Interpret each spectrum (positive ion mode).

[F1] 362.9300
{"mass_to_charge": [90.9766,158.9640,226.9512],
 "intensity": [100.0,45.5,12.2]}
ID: Likely salt cluster ion: C2H9O10SNa6+. (p = 0.97). RT 7.5 min.

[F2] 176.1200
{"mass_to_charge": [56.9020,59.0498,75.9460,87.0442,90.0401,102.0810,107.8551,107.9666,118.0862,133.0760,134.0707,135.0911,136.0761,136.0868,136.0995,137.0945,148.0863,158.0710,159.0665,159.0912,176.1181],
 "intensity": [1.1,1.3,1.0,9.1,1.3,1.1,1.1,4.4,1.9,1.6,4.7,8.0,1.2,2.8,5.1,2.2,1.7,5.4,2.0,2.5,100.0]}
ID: Ion formula probably C10H14N3+. RT 7.5 min.

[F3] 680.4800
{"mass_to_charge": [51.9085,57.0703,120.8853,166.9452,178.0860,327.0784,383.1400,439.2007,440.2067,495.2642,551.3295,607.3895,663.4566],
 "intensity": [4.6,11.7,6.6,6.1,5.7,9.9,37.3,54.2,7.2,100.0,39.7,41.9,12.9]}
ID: [M+NH4]+ of C42H63O4P, probably Tris(2,4-di-tert-butylphenyl)phosphate, CC(C)(C)c1ccc(OP(=O)(Oc2ccc(C(C)(C)C)cc2C(C)(C)C)Oc2ccc(C(C)(C)C)cc2C(C)(C)C)c(C(C)(C)C)c1. (p = 0.84). RT 7.5 min.
Ranked candidates for C42H63O4P [M+NH4]+: 0.84 Tris(2,4-di-tert-butylphenyl)phosphate, CC(C)(C)c1ccc(OP(=O)(Oc2ccc(C(C)(C)C)cc2C(C)(C)C)Oc2ccc(C(C)(C)C)cc2C(C)(C)C)c(C(C)(C)C)c1 | 0.16 something else
Assigned peaks: 57.0703: C4H9+ | 327.0784: C18H16O4P+ | 383.1400: C22H24O4P+ | 439.2007: C26H32O4P+ | 495.2642: C30H40O4P+ | 551.3295: C34H48O4P+ | 607.3895: C38H56O4P+ loss of C4H11N | 663.4566: C42H64O4P+ loss of NH3

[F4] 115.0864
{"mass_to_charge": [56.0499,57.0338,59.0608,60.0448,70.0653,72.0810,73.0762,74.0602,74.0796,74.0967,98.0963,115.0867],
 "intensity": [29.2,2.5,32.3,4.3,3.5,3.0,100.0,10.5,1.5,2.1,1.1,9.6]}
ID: Ion C5H11N2O+, likely [M+H]+ of C5H10N2O; structure open. (p = 0.90). RT 7.4 min.
Ranked candidates for C5H10N2O [M+H]+: 0.10 N-(1-aminopropylidene)acetamide, CCC(N)=NC(C)=O | 0.05 N-ethanimidoyl-N-methylacetamide, CC(=N)N(C)C(C)=O | 0.85 something else
Assigned peaks: 56.0499: C3H6N+ loss of C2H5NO | 59.0608: C2H7N2+ loss of C3H4O | 60.0448: C2H6NO+ loss of C3H5N | 73.0762: C3H9N2+ loss of C2H2O | 74.0602: C3H8NO+ loss of C2H3N | 115.0867: C5H11N2O+ (precursor)

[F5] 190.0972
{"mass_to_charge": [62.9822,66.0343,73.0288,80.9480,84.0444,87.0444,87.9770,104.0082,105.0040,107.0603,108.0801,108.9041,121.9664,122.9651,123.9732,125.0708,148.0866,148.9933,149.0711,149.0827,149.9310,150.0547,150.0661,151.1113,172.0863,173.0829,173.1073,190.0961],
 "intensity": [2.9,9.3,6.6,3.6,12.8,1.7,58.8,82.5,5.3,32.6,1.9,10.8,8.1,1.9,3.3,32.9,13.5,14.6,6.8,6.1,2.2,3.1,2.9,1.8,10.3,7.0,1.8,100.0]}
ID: Ion formula probably C10H12N3O+. RT 7.5 min.

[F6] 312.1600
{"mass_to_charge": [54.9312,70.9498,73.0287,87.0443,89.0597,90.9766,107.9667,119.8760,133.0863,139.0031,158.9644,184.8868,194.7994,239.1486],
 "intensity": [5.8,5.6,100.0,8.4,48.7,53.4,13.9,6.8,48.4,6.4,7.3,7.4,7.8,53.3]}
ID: By mass alone: 89.0597 C4H9O2+, 87.0443 C4H7O2+, 73.0287 C3H5O2+. Often a marker: 89.0597 (polyethylene glycol unit); isomers are possible. Formula: undetermined. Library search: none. RT 7.5 min.

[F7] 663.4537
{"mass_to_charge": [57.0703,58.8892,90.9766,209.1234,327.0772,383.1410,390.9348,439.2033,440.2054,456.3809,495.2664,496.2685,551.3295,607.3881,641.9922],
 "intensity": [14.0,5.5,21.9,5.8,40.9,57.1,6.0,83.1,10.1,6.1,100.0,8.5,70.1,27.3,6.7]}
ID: [M+H]+ of C42H63O4P, probably Tris(2,4-di-tert-butylphenyl)phosphate, CC(C)(C)c1ccc(OP(=O)(Oc2ccc(C(C)(C)C)cc2C(C)(C)C)Oc2ccc(C(C)(C)C)cc2C(C)(C)C)c(C(C)(C)C)c1. Class: Organic phosphoric acids and derivatives. (p = 0.80). RT 7.5 min.
Ranked candidates for C42H63O4P [M+H]+: 0.80 Tris(2,4-di-tert-butylphenyl)phosphate, CC(C)(C)c1ccc(OP(=O)(Oc2ccc(C(C)(C)C)cc2C(C)(C)C)Oc2ccc(C(C)(C)C)cc2C(C)(C)C)c(C(C)(C)C)c1 | 0.20 something else
Assigned peaks: 57.0703: C4H9+ | 327.0772: C18H16O4P+ | 383.1410: C22H24O4P+ | 439.2033: C26H32O4P+ | 495.2664: C30H40O4P+ | 551.3295: C34H48O4P+ | 607.3881: C38H56O4P+ loss of C4H8

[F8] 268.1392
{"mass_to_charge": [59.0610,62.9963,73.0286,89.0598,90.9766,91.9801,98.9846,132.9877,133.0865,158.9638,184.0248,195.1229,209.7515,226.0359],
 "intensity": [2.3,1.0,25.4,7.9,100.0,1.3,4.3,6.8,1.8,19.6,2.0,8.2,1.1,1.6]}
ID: By mass alone: 89.0598 C4H9O2+, 73.0286 C3H5O2+. Formula: undetermined. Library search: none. RT 7.5 min.

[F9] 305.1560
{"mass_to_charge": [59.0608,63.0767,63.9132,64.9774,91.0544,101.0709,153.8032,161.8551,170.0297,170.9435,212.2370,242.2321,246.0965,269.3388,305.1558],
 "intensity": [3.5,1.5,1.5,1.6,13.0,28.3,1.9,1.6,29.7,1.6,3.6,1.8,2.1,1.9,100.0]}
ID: Composition C12H26NaO7+; not identified further. Another ion of the same compound would help confirm this. RT 7.6 min.

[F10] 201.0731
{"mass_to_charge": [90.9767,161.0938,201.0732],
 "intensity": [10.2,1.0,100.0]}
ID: Ion formula probably C7H14NaO5+. This scan alone may not settle the call. RT 7.6 min.

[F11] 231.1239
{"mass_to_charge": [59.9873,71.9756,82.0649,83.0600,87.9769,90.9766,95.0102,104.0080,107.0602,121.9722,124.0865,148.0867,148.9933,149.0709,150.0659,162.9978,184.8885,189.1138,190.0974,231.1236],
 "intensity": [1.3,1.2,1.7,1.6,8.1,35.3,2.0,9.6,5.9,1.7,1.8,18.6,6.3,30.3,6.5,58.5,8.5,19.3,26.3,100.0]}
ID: Composition C12H15N4O+; not identified further. This scan alone may not settle the call. RT 7.5 min.

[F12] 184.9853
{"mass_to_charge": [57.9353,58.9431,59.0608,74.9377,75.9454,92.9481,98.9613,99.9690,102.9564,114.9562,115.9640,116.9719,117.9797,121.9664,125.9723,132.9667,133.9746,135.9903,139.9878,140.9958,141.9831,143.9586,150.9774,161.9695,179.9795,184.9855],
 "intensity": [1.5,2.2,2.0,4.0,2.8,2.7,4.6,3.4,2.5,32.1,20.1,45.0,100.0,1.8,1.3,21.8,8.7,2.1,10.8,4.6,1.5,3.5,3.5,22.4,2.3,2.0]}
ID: Likely inorganic or metal-containing ion. (p = 0.80). RT 7.5 min.

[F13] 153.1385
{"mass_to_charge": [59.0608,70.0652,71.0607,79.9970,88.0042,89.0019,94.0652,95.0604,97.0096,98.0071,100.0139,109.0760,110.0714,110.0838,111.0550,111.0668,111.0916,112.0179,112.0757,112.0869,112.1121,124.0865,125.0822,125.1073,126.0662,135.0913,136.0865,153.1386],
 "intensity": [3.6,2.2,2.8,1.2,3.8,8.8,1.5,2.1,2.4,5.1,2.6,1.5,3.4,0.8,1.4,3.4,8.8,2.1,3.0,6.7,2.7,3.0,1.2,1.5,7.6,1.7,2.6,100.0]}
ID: Ion formula probably C9H17N2+. RT 7.5 min.

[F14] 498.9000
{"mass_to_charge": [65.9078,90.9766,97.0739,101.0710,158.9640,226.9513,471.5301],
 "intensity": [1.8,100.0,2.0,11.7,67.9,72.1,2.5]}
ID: Likely salt cluster ion: C7H3O10F6Na6+. (p = 0.96). RT 7.5 min.

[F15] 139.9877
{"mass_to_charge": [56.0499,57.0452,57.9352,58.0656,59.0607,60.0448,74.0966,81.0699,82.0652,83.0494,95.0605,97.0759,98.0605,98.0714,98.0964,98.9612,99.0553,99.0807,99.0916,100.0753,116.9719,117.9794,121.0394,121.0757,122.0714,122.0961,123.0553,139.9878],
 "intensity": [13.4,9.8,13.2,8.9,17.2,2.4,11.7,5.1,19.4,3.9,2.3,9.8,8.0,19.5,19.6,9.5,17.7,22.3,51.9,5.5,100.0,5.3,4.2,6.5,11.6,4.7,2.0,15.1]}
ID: Likely inorganic or metal-containing ion. This scan alone may not settle the call. (p = 0.78). RT 7.4 min.

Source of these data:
Source given for the study: environmental samples
MS platform: Q Exactive
Preparation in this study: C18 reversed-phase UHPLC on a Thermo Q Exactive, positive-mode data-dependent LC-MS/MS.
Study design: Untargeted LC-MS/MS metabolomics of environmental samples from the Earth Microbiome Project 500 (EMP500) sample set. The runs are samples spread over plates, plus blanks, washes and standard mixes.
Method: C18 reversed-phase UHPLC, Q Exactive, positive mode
Project: EMP 500 Metabolomics
MassIVE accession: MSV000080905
